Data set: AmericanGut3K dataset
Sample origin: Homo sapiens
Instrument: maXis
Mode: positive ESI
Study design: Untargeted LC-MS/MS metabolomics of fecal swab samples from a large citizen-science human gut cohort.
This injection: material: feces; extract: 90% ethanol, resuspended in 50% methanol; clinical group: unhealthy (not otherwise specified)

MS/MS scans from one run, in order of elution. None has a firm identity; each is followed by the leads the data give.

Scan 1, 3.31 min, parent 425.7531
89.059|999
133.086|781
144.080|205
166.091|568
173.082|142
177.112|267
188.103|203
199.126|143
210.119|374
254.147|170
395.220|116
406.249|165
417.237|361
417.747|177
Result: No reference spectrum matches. Formula: undetermined. Small ions: 144.080 C10H10N+, 89.059 C4H9O2+.

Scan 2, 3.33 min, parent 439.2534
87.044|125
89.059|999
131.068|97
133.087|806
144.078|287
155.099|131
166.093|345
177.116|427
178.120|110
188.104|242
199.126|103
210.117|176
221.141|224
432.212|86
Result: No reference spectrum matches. Formula: undetermined. Small ions: 89.059 C4H9O2+, 87.044 C4H7O2+.

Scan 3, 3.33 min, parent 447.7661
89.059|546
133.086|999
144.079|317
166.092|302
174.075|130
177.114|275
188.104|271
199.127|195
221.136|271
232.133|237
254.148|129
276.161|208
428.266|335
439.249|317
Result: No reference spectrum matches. Formula: undetermined. Small ions: 89.059 C4H9O2+.

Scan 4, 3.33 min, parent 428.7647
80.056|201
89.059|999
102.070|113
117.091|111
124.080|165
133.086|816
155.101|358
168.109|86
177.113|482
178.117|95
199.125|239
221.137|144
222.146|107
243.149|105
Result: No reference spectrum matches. Formula: undetermined. Small ions: 117.091 C6H13O2+, 89.059 C4H9O2+.

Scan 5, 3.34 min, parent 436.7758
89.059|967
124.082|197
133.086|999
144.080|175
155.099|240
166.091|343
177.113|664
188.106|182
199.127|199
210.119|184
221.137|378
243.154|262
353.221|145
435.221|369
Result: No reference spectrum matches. Formula: undetermined. Small ions: 144.080 C10H10N+, 89.059 C4H9O2+.

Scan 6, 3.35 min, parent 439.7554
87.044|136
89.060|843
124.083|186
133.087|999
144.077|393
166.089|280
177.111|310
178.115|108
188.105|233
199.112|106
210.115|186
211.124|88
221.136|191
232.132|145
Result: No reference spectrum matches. Formula: undetermined. Small ions: 89.060 C4H9O2+, 87.044 C4H7O2+.

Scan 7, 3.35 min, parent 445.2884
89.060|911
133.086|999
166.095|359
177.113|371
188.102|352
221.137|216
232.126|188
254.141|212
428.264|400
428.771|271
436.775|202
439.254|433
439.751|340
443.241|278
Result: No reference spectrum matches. Formula: undetermined. Small ions: 89.060 C4H9O2+.

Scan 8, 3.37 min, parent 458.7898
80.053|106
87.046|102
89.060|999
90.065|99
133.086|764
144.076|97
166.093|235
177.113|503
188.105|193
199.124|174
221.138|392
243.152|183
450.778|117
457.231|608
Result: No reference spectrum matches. Formula: undetermined. Small ions: 89.060 C4H9O2+.

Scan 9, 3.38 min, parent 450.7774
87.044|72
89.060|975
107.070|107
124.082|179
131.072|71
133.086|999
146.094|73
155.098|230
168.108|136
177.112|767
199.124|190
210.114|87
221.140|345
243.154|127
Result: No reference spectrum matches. Formula: undetermined. Small ions: 107.070 C4H11O3+, 89.060 C4H9O2+, 87.044 C4H7O2+.

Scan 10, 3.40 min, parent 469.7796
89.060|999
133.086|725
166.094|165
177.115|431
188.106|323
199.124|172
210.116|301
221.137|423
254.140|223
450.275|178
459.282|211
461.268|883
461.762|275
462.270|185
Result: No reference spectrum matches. Formula: undetermined. Small ions: 89.060 C4H9O2+.

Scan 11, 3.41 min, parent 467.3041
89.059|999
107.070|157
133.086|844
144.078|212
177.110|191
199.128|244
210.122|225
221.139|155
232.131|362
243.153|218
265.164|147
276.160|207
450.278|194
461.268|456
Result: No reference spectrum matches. Formula: undetermined. Losses from the precursor: NH3 to 450.278. Small ions: 107.070 C4H11O3+, 89.059 C4H9O2+.

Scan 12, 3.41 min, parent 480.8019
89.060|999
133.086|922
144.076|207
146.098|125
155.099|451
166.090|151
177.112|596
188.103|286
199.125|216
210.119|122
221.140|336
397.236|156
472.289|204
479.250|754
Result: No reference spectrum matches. Formula: undetermined. Small ions: 144.076 C5H10N3O2+, 89.060 C4H9O2+.

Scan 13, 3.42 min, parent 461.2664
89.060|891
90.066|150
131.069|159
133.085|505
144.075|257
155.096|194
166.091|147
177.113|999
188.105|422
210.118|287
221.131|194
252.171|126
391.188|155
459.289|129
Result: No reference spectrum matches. Formula: undetermined. Small ions: 89.060 C4H9O2+.

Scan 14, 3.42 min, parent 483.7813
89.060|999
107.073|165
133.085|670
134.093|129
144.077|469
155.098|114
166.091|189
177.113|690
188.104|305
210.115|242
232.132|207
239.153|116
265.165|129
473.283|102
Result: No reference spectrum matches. Formula: undetermined. Small ions: 89.060 C4H9O2+.

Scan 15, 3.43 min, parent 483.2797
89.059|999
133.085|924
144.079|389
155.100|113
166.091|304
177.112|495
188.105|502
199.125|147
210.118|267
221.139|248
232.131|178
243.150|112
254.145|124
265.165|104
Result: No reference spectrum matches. Formula: undetermined. Small ions: 89.059 C4H9O2+.

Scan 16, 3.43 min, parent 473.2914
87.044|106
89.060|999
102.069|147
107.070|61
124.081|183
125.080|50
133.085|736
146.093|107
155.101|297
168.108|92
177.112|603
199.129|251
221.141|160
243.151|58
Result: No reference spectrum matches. Formula: undetermined. Small ions: 107.070 C4H11O3+, 89.060 C4H9O2+, 87.044 C4H7O2+.

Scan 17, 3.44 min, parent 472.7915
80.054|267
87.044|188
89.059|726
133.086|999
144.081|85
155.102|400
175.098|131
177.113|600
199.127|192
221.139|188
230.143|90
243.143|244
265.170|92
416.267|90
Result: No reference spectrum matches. Formula: undetermined. Small ions: 144.081 C10H10N+, 89.059 C4H9O2+, 87.044 C4H7O2+.

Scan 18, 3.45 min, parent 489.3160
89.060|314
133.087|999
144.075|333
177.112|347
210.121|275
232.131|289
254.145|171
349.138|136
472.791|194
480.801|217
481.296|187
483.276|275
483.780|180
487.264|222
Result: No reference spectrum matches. Formula: undetermined. Small ions: 89.060 C4H9O2+.

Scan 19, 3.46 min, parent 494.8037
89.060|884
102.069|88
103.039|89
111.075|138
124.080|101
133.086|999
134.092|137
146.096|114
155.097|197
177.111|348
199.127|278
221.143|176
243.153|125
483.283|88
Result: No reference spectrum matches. Formula: undetermined. Small ions: 146.096 C10H12N+, 103.039 C4H7O3+, 89.060 C4H9O2+.

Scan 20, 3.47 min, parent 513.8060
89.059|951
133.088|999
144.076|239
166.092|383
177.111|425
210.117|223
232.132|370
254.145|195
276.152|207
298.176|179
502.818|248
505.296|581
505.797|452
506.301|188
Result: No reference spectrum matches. Formula: undetermined. Small ions: 144.076 C5H10N3O2+, 89.059 C4H9O2+.

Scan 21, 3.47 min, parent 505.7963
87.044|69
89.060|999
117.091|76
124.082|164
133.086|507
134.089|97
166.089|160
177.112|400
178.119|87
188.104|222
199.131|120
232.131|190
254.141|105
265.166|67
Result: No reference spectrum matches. Formula: undetermined. Small ions: 89.060 C4H9O2+, 87.044 C4H7O2+.

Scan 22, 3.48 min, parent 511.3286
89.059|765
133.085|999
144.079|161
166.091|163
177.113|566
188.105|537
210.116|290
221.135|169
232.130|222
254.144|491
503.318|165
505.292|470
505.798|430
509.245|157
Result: Best ion formula, uncertain: C28H47O8+. This scan alone may not settle the call.

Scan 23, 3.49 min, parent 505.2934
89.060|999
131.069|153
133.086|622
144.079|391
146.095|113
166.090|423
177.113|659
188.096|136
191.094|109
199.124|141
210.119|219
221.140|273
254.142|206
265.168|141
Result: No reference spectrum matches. Formula: undetermined. Small ions: 89.060 C4H9O2+.

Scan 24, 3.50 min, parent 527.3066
87.046|137
89.060|999 C4H9O2+
133.086|793
144.077|338
166.089|392
177.116|691
188.104|352
210.121|238
221.140|169
232.129|137
243.149|174
254.141|159
276.160|167
524.282|184
Result: Best ion formula, uncertain: C24H47O12+. This scan alone may not settle the call. (p = 0.87).
Structure candidates for C24H46O12 [M+H]+, most likely first: C#COCCOCCOCCOCCOCCOCCOCCOCCOCCOCCOCCO (11%) | C=C(C)C(=O)OCCOCCOCCOCCOCCOCCOCCOCCOCCOCCO (5%) | none of these (84%)

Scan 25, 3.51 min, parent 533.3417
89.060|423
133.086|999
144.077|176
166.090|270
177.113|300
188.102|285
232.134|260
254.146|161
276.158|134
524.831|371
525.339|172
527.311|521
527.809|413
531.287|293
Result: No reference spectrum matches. Formula: undetermined. Small ions: 89.060 C4H9O2+.

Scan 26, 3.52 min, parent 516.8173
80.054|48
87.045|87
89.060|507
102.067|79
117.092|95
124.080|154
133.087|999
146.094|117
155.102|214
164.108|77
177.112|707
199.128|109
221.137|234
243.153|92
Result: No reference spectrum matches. Formula: undetermined. Small ions: 89.060 C4H9O2+, 87.045 C4H7O2+.

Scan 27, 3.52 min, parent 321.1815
108.081|160 C7H10N+
126.092|578
136.076|610 C8H10NO+ (C9H15NO3 lost)
150.093|421
168.102|999 C9H14NO2+ (C8H11NO2 lost)
178.087|520 C10H12NO2+ (C7H13NO2 lost)
194.082|147
196.097|351 C10H14NO3+ (C7H11NO lost)
215.129|322 C11H19O4+ (C6H6N2 lost)
275.174|319 C16H23N2O2+ (CH2O2 lost)
293.183|156
303.178|667
304.183|137
321.179|639 C17H25N2O4+ precursor
Result: Likely formula C17H24N2O4 ([M+H]+, ion C17H25N2O4+). This scan alone may not settle the call. (p = 0.81)

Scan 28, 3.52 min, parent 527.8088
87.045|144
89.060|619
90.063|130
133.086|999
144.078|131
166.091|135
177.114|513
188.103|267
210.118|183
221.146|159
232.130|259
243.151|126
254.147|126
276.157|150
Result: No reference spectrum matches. Formula: undetermined. Small ions: 89.060 C4H9O2+.

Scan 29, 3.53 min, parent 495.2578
89.059|191 C4H9O2+
133.085|213
201.130|203
221.137|209 C10H21O5+
229.164|120
247.136|431
311.204|124 C14H31O7+ (C12H8O2 lost)
371.218|203
441.227|152 C26H33O6+ (3 H2O lost)
477.248|999 C26H37O8+ (H2O lost)
478.250|246
479.256|142
480.261|130
495.259|684 C26H39O9+ precursor
Result: Likely formula C26H38O9 ([M+H]+, ion C26H39O9+). This scan alone may not settle the call. (p = 0.75)
